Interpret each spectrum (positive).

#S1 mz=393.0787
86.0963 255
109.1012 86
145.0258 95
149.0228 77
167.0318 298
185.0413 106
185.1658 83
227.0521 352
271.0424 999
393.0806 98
Small ions: 149.0228 C8H5O3+, 109.1012 C8H13+, 86.0963 C5H12N+. Possible markers: 86.0963 (leucine or isoleucine immonium). tR 5.1 min.

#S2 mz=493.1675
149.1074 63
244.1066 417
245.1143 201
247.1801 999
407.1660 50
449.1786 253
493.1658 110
The ion is C22H30NaO11+. This scan alone may not settle the call. Much of the strong signal is not assigned to this ion. tR 5.1 min.

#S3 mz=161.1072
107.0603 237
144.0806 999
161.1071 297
Likely Anatabine, C1=CCC(c2cccnc2)NC1 (C10H12N2, [M+H]+). tR 1.7 min.
Peak formulas, by exact mass: 161.1071: C10H13N2+ precursor; 144.0806: C10H10N+ (NH3 lost); 107.0603: C6H7N2+ (C4H6 lost)
Chance of each structure for C10H12N2 [M+H]+: Anatabine, C1=CCC(c2cccnc2)NC1, p=0.90; something else, p=0.10

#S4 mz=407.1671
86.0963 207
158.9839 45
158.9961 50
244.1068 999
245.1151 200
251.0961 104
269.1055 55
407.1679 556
Losses from the precursor: C6H10O5 to 245.1151. Small ions: 86.0963 C5H12N+. Possible markers: 86.0963 (leucine or isoleucine immonium). tR 4.6 min.

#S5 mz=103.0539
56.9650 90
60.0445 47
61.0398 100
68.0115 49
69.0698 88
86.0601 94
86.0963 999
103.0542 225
Unassigned. tR 4.4 min.

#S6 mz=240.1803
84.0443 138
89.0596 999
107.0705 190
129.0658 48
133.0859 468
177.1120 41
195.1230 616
Likely 3,6,9,12-Tetraoxatetradecan-1-ol, CCOCCOCCOCCOCCO (C10H22O5, [M+NH4]+). tR 2.5 min.
Peak formulas, by exact mass: 195.1230: C8H19O5+ (C2H7N lost); 177.1120: C8H17O4+ (C2H9NO lost); 107.0705: C4H11O3+ (C6H15NO2 lost); 89.0596: C4H9O2+ (C6H17NO3 lost)
Chance of each structure for C10H22O5 [M+NH4]+: 3,6,9,12-Tetraoxatetradecan-1-ol, CCOCCOCCOCCOCCO, p=0.71; something else, p=0.29

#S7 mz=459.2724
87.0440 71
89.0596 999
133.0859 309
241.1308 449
Tentatively Cinnamoyl putrescin, NCCCCNC(=O)C=Cc1ccccc1 (C13H18N2O, [2M+Na]+). Class: Cinnamic acids and derivatives. Another ion of the same compound would help confirm this. tR 4.4 min.
Peak formulas, by exact mass: 241.1308: C13H18N2NaO+; 87.0440: C4H7O2+

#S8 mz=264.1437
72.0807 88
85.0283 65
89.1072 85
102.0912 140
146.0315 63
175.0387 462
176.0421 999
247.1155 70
The ion is C11H22NO6+. This scan alone may not settle the call. Much of the strong signal is not assigned to this ion. tR 3.9 min.

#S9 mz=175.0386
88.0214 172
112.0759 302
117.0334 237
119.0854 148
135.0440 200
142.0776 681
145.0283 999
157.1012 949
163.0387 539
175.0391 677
The ion is C10H7O3+. tR 4.5 min.

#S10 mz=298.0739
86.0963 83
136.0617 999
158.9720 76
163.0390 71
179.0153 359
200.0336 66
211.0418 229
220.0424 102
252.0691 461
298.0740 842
Best ion formula, uncertain: C13H16NO5S+. tR 3.6 min.
Peak formulas, by exact mass: 298.0740: C13H16NO5S+ precursor; 252.0691: C12H14NO3S+ (CH2O2 lost); 220.0424: C11H10NO2S+ (C2H6O3 lost); 211.0418: C10H11O3S+ (C3H5NO2 lost); 200.0336: C11H6NO3+ (C2H10O2S lost); 179.0153: C9H7O2S+ (C4H9NO3 lost); 163.0390: C9H7O3+ (C4H9NO2S lost); 86.0963: C5H12N+

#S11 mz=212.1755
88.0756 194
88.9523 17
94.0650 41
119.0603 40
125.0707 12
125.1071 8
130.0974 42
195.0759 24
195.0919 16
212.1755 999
Best ion formula, uncertain: C11H22N3O+. Another ion of the same compound would help confirm this. tR 3.9 min.
Peak formulas, by exact mass: 212.1755: C11H22N3O+ precursor; 130.0974: C5H12N3O+ (C6H10 lost); 125.1071: C7H13N2+ (C4H9NO lost); 125.0707: C6H9N2O+ (C5H13N lost); 94.0650: C6H8N+ (C5H14N2O lost); 88.0756: C4H10NO+ (C7H12N2 lost)

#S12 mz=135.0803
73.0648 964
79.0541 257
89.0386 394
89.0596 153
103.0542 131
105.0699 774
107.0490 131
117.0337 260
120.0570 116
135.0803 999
Best ion formula, uncertain: C9H11O+. The call may need more than this one scan. tR 3.2 min.
Peak formulas, by exact mass: 135.0803: C9H11O+ precursor; 120.0570: C8H8O+•; 107.0490: C7H7O+ (C2H4 lost); 105.0699: C8H9+ (CH2O lost); 103.0542: C8H7+ (CH4O lost); 89.0386: C7H5+ (C2H6O lost); 79.0541: C6H7+ (C3H4O lost)

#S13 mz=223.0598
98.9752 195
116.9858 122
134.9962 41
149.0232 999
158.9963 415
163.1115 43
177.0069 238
Best ion formula, uncertain: C11H11O5+. tR 4.3 min.
Peak formulas, by exact mass: 149.0232: C8H5O3+ (C3H6O2 lost)
Chance of each structure for C11H10O5 [M+H]+: methyl 3-(1,3-benzodioxol-5-yl)-3-oxopropanoate, COC(=O)CC(=O)c1ccc2c(c1)OCO2, p=0.09; ethyl 2-(1,3-benzodioxol-5-yl)-2-oxoacetate, CCOC(=O)C(=O)c1ccc2c(c1)OCO2, p=0.04; something else, p=0.87

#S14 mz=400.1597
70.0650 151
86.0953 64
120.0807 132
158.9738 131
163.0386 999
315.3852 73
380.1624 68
Best ion formula, uncertain: C18H26NO9+. tR 4.2 min.
Peak formulas, by exact mass: 163.0386: C9H7O3+
Chance of each structure for C18H22O9 [M+NH4]+: Ethyl chlorogenate, CCOC(=O)C1(O)CC(O)C(O)C(OC(=O)C=Cc2ccc(O)c(O)c2)C1, p=0.17; something else, p=0.83

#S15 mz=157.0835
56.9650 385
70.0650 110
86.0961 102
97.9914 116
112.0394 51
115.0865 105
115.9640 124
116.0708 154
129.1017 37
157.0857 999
Small ions: 116.0708 C5H10NO2+, 115.0865 C5H11N2O+, 112.0394 C5H6NO2+. tR 3.0 min.

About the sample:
Source: Nicotiana benthamiana
MS platform: Q Exactive
Run details: genotype: transient expression of PmSPS1, KOMT1 and CYP719A26
Title: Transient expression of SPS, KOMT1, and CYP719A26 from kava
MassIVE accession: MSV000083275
